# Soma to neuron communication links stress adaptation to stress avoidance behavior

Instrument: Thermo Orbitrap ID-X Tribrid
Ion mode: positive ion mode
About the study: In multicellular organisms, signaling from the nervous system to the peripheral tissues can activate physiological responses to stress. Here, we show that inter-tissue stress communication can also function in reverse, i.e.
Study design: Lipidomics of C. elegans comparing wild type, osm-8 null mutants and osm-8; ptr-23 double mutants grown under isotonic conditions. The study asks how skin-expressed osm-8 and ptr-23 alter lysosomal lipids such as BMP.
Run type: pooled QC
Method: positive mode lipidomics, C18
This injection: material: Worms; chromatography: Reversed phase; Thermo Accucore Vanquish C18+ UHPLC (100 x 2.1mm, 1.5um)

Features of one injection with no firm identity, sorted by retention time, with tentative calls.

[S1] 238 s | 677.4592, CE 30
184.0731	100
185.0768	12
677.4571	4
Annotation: Likely the lipid PS O-29:2 (C35H66NO9P, [M+H]+). The selected precursor is its M+1 isotope peak. Confidence 0.81. The spectrum may be mixed.

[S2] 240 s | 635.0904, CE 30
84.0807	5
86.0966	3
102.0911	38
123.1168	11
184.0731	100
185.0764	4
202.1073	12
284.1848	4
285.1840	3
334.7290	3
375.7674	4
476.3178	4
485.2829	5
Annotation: Fragments with one fitting formula: 123.1168 C9H15+, 102.0911 C5H12NO+. No confident formula. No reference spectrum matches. The spectrum may be mixed.

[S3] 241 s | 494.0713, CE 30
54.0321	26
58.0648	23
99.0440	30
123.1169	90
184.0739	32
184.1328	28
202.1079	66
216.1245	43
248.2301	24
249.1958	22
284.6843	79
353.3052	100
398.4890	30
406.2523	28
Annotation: Fragments with one fitting formula: 123.1169 C9H15+, 99.0440 C5H7O2+, 58.0648 C3H8N+. No confident formula. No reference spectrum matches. The spectrum may be mixed.

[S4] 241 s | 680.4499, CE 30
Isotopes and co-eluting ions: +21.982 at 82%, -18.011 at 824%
184.0730	100 [C5H15NO4P+]
186.0767	6
213.1931	4
220.1348	5
616.8161	5
Annotation: Likely the lipid PS 28:0 (C34H66NO10P, [M+H]+). Confidence 0.72.

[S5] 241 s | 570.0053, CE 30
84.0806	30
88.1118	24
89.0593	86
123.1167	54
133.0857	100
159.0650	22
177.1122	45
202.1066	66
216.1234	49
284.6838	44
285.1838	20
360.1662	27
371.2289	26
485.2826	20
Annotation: Fragments with one fitting formula: 159.0650 C7H11O4+, 133.0857 C6H13O3+, 123.1167 C9H15+, 89.0593 C4H9O2+, 88.1118 C5H14N+, 84.0806 C5H10N+. Possible markers: 133.0857 (polyethylene glycol unit), 89.0593 (polyethylene glycol unit), 84.0806 (lysine or pipecolate immonium). No confident formula. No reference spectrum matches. The spectrum may be mixed.

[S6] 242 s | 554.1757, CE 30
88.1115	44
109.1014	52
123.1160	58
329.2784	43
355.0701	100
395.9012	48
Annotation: Reads as siloxane background ion. A better scan would help confirm this. Confidence 0.93. The spectrum may be mixed.

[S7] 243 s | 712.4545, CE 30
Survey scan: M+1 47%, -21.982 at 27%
184.0731	100 [C5H15NO4P+]
712.4512	3 [C38H67NO9P+ (precursor)]
Annotation: Ion formula probably C38H67NO9P+. Confidence 0.58.

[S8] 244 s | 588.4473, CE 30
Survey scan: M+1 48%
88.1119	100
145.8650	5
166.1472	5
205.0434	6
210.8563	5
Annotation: Fragments with one fitting formula: 88.1119 C5H14N+. Candidate ion formulas, none certain: C32H62NO8+, score 0.23. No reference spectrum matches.
